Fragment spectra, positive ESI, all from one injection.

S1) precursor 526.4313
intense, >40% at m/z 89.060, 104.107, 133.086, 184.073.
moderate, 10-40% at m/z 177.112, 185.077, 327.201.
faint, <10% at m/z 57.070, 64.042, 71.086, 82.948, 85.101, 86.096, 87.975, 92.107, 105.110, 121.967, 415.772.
Fragments with one fitting formula: 133.086 C6H13O3+, 104.107 C5H14NO+, 89.060 C4H9O2+, 71.086 C5H11+, 57.070 C4H9+. Elutes at 527 s.

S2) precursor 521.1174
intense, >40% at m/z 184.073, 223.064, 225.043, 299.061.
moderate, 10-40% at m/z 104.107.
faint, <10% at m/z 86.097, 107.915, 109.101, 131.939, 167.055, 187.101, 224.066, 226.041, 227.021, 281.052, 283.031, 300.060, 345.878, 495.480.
Likely siloxane background ion. Estimated probability 0.95. Elutes at 527 s.

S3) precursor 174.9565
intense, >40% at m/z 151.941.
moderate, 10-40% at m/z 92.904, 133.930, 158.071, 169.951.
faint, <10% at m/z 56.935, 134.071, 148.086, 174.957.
Likely inorganic or metal-containing ion. Estimated probability 0.80. Elutes at 539 s.

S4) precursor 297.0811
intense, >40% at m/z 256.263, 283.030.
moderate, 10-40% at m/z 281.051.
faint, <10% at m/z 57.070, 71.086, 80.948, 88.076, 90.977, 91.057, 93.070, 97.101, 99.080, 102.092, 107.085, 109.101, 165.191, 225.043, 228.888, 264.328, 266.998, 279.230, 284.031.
Likely metal adduct ion. Estimated probability 0.76. Elutes at 543 s.

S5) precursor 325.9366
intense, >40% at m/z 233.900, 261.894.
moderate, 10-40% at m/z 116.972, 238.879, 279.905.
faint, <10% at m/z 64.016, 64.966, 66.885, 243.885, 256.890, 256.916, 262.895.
Likely inorganic or metal-containing ion. Estimated probability 0.80. Elutes at 541 s.

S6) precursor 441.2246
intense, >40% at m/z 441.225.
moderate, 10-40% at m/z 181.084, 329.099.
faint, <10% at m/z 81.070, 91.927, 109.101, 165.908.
Best ion formula, uncertain: C24H34NaO6+. Estimated probability 0.80. Elutes at 539 s.
Annotated peaks: 81.070 = C6H9+ | 109.101 = C8H13+ | 329.099 = C16H18NaO6+ | 441.225 = C24H34NaO6+ (precursor)

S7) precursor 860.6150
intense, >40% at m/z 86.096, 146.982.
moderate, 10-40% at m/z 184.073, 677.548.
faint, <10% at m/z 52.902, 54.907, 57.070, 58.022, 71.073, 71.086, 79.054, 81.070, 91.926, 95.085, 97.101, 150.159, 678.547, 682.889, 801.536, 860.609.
Best ion formula, uncertain: C48H88NNaO8P+. Estimated probability 0.61. Elutes at 532 s.
Annotated peaks: 57.070 = C4H9+ | 71.086 = C5H11+ | 81.070 = C6H9+ | 86.096 = C5H12N+ | 95.085 = C7H11+ | 146.982 = C2H5NaO4P+ | 860.609 = C48H88NNaO8P+ (precursor)

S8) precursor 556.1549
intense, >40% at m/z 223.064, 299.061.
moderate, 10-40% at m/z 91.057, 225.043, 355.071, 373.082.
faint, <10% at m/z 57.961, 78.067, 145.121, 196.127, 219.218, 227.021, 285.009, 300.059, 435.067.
Likely siloxane background ion. Estimated probability 0.95. Elutes at 521 s.

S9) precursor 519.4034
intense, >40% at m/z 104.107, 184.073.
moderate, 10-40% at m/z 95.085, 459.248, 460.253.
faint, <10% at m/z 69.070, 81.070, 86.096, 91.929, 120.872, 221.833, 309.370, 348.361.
Fragments with one fitting formula: 104.107 C5H14NO+, 95.085 C7H11+, 86.096 C5H12N+, 81.070 C6H9+, 69.070 C5H9+. Elutes at 551 s.

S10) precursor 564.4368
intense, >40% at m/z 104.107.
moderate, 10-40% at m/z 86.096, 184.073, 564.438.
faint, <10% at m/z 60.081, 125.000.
C30H63NO6P+; most likely C30H62NO6P as [M+H]+. No structure assigned. Likely class: Glycerophospholipids. Estimated probability 0.94. Elutes at 549 s.
Annotated peaks: 86.096 = C5H12N+ | 104.107 = C5H14NO+ | 125.000 = C2H6O4P+ | 184.073 = C5H15NO4P+ | 564.438 = C30H63NO6P+ (precursor)

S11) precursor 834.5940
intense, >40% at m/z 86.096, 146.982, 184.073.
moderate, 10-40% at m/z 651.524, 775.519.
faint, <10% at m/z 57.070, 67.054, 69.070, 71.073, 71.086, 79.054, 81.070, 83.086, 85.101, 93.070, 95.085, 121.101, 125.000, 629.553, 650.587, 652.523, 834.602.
C46H86NNaO8P+; most likely C46H86NO8P as [M+Na]+. No structure assigned. Likely class: Glycerophospholipids. Estimated probability 0.83. Elutes at 552 s.
Annotated peaks: 57.070 = C4H9+ | 67.054 = C5H7+ | 71.086 = C5H11+ | 81.070 = C6H9+ | 86.096 = C5H12N+ | 93.070 = C7H9+ | 95.085 = C7H11+ | 146.982 = C2H5NaO4P+ | 834.602 = C46H86NNaO8P+ (precursor)

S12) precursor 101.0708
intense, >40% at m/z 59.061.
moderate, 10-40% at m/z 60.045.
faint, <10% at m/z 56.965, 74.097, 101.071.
C4H9N2O+; most likely C4H8N2O as [M+H]+. No structure assigned. Likely class: Carboxylic acids and derivatives. Estimated probability 0.82. Elutes at 546 s.
Annotated peaks: 59.061 = C2H7N2+ (loss of C2H2O) | 60.045 = C2H6NO+ (loss of C2H3N) | 101.071 = C4H9N2O+ (precursor)
Possible structures for C4H8N2O [M+H]+ (probability): N-(1-aminoethylidene)acetamide, CC(=O)N=C(C)N 0.17 | N-(methyliminomethyl)acetamide, CN=CNC(C)=O 0.05 | something else 0.78

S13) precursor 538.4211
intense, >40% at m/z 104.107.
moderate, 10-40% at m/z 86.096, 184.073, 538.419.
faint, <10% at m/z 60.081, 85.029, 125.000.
C28H61NO6P+; most likely C28H60NO6P as [M+H]+. No structure assigned. Likely class: Glycerophospholipids. Estimated probability 0.87. Elutes at 545 s.
Annotated peaks: 60.081 = C3H10N+ | 85.029 = C4H5O2+ | 86.096 = C5H12N+ | 104.107 = C5H14NO+ | 125.000 = C2H6O4P+ | 184.073 = C5H15NO4P+ | 538.419 = C28H61NO6P+ (precursor)

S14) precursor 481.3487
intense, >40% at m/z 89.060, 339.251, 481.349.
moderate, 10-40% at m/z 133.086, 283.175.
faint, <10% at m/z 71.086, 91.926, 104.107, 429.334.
Fragments with one fitting formula: 133.086 C6H13O3+, 104.107 C5H14NO+, 89.060 C4H9O2+, 71.086 C5H11+. Elutes at 529 s.

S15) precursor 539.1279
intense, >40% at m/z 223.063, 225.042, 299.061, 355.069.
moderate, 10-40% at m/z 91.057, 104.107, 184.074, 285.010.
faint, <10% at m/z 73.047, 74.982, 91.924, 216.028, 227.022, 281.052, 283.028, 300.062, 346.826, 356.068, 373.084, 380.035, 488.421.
Likely siloxane background ion. Estimated probability 0.95. Elutes at 521 s.

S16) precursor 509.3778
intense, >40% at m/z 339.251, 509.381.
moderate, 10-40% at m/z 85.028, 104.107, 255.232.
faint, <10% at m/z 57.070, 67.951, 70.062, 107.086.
Fragments with one fitting formula: 107.086 C8H11+, 104.107 C5H14NO+, 85.028 C4H5O2+, 57.070 C4H9+. Elutes at 535 s.

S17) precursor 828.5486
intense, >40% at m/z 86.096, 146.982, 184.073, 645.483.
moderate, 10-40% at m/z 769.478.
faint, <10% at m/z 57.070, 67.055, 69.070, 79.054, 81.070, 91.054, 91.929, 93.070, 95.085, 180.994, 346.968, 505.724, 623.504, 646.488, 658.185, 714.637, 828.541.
C46H80NNaO8P+; most likely C46H80NO8P as [M+Na]+. No structure assigned. Likely class: Glycerophospholipids. Estimated probability 0.82. Elutes at 531 s.
Annotated peaks: 57.070 = C4H9+ | 67.055 = C5H7+ | 69.070 = C5H9+ | 79.054 = C6H7+ | 81.070 = C6H9+ | 86.096 = C5H12N+ | 93.070 = C7H9+ | 95.085 = C7H11+ | 146.982 = C2H5NaO4P+ | 769.478 = C43H71NaO8P+ (loss of C3H9N) | 828.541 = C46H80NNaO8P+ (precursor)

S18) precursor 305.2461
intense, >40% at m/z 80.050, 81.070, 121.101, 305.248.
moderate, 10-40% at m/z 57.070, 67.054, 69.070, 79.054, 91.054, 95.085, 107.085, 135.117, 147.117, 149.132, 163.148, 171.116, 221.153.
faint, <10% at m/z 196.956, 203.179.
The ion is C20H33O2+. Likely class: Fatty Acyls. Estimated probability 0.95. Elutes at 552 s.
Annotated peaks: 57.070 = C4H9+ | 67.054 = C5H7+ | 69.070 = C5H9+ | 79.054 = C6H7+ | 81.070 = C6H9+ | 91.054 = C7H7+ | 95.085 = C7H11+ | 107.085 = C8H11+ | 121.101 = C9H13+ | 135.117 = C10H15+ | 147.117 = C11H15+ | 149.132 = C11H17+ | 163.148 = C12H19+ | 203.179 = C15H23+ | 221.153 = C14H21O2+ (loss of C6H12) | 305.248 = C20H33O2+ (precursor)

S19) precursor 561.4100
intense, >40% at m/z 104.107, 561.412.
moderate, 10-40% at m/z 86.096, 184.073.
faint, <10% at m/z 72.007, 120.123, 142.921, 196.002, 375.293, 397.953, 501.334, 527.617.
Fragments with one fitting formula: 104.107 C5H14NO+, 86.096 C5H12N+. Tentative formulas, best first: C29H57N2O8+ (50% of fragment height). Elutes at 551 s.

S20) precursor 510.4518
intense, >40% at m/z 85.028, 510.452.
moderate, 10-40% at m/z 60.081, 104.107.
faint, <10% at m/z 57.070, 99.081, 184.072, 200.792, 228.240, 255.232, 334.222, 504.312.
Best ion formula, uncertain: C31H60NO4+. A better scan would help confirm this. Estimated probability 0.62. Elutes at 539 s.
Annotated peaks: 60.081 = C3H10N+ | 85.028 = C4H5O2+ | 104.107 = C5H14NO+ | 255.232 = C16H31O2+ | 510.452 = C31H60NO4+ (precursor)

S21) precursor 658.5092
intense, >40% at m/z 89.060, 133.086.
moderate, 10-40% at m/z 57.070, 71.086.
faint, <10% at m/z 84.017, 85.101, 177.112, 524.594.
Tentatively C13-Alcohol-10-ethoxylate, CCCCCCCCCCCCCOCCOCCOCCOCCOCCOCCOCCOCCOCCOCCO or a related isomer (C33H68O11, [M+NH4]+). Likely class: Organooxygen compounds. Estimated probability 0.53. Elutes at 530 s.
Annotated peaks: 57.070 = C4H9+ | 71.086 = C5H11+ | 85.101 = C6H13+ | 89.060 = C4H9O2+ | 133.086 = C6H13O3+ | 177.112 = C8H17O4+
Possible structures for C33H68O11 [M+NH4]+ (probability): C13-Alcohol-10-ethoxylate, CCCCCCCCCCCCCOCCOCCOCCOCCOCCOCCOCCOCCOCCOCCO 0.53 | CC(C)CCCCCCCCCCOCCOCCOCCOCCOCCOCCOCCOCCOCCOCCO 0.05 | something else 0.42

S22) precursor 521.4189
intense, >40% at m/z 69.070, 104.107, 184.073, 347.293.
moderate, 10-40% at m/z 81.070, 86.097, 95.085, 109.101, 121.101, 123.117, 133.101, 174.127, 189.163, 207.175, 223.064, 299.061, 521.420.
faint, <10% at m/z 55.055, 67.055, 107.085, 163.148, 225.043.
Fragments with one fitting formula: 174.127 C12H16N+, 163.148 C12H19+, 133.101 C10H13+, 123.117 C9H15+, 121.101 C9H13+, 109.101 C8H13+, 107.085 C8H11+, 104.107 C5H14NO+, 95.085 C7H11+, 86.097 C5H12N+, 81.070 C6H9+, 69.070 C5H9+, 67.055 C5H7+, 55.055 C4H7+. Elutes at 523 s.

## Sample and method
Species: Homo sapiens
MS platform: Q Exactive
Study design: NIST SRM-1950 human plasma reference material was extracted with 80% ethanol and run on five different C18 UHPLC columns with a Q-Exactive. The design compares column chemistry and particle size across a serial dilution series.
Preparation in this study: 80% ethanol extraction of NIST SRM 1950; UHPLC on Phenomenex Kinetex (1.3, 1.7, 2.6 um) and Luna (1.6 um Polar, PS) C18 columns; Thermo Q Exactive, positive mode, DDA MS2.
Material: serum (NIST SRM 1950)
Extract: 80% ethanol
Dose: dilution factor 1
Method: Luna 1.6 um C18 Polar
Title: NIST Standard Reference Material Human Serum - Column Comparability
Keywords: GNPS, NIST, Serum, Chromatography
Repository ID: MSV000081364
